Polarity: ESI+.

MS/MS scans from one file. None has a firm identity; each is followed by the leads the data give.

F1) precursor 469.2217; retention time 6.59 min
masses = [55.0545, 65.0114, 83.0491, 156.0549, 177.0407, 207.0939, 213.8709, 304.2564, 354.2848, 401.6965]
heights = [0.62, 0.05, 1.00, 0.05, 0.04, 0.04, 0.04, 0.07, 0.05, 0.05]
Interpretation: Ion formula probably C27H33O7+.
Assigned peaks: 83.0491 = C5H7O+; 55.0545 = C4H7+

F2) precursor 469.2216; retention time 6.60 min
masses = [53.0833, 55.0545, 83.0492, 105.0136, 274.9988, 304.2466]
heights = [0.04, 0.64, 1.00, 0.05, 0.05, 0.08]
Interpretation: Ion formula probably C27H33O7+.
Assigned peaks: 83.0492 = C5H7O+; 55.0545 = C4H7+

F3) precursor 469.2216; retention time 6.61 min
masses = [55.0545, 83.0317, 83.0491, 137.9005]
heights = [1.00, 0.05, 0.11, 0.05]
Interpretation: Ion formula probably C27H33O7+.
Assigned peaks: 83.0491 = C5H7O+; 55.0545 = C4H7+
Ranked candidates for C27H34O8 [M+H-H2O]+: schisantherin F, CC=C(C)C(=O)Oc1c(OC)c(OC)cc2c1-c1c(cc(O)c(OC)c1OC)C(O)C(C)C(C)C2: 0.33; not listed: 0.67

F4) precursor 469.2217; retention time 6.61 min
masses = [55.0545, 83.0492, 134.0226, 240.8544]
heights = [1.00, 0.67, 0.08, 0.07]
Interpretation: Ion formula probably C27H33O7+.
Assigned peaks: 83.0492 = C5H7O+; 55.0545 = C4H7+
Ranked candidates for C27H34O8 [M+H-H2O]+: schisantherin F, CC=C(C)C(=O)Oc1c(OC)c(OC)cc2c1-c1c(cc(O)c(OC)c1OC)C(O)C(C)C(C)C2: 0.36; not listed: 0.64

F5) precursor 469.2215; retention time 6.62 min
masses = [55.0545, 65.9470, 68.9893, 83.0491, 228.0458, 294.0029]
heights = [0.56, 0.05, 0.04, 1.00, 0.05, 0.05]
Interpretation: Ion formula probably C27H33O7+.
Assigned peaks: 83.0491 = C5H7O+; 55.0545 = C4H7+

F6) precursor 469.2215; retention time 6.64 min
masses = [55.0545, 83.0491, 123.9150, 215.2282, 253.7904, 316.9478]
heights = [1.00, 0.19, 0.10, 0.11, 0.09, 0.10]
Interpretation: Ion formula probably C27H33O7+.
Assigned peaks: 83.0491 = C5H7O+; 55.0545 = C4H7+
Ranked candidates for C27H34O8 [M+H-H2O]+: schisantherin F, CC=C(C)C(=O)Oc1c(OC)c(OC)cc2c1-c1c(cc(O)c(OC)c1OC)C(O)C(C)C(C)C2: 0.38; not listed: 0.62

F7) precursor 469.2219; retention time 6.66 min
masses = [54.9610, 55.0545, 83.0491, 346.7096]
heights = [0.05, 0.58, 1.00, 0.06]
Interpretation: Ion formula probably C27H33O7+. A better scan would help confirm this.
Assigned peaks: 83.0491 = C5H7O+; 55.0545 = C4H7+
